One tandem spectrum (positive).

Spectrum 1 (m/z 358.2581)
358.2578 100 C19H36NO5+ (precursor)
137.1324 33 C10H17+
155.1429 20 C10H19O+
144.1023 14 C7H14NO2+
141.0703 13 C11H9+
169.0648 9 C12H9O+ (loss of C7H27NO4)
299.1859 8 C16H27O5+ (loss of C3H9N)
161.1337 6 C12H17+ (loss of C7H19NO5)
105.0693 6 C8H9+
115.0535 4 C9H7+
138.1359 4
156.1462 4
302.9338 3
119.0877 3
161.1281 3
133.1015 3 C10H13+
121.1008 3 C9H13+
145.1016 3 C11H13+
Result: Best ion formula, uncertain: C19H36NO5+. Elutes at 6.9 min. Collision energy 15.

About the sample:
Instrument: Waters SYNAPT G2-S
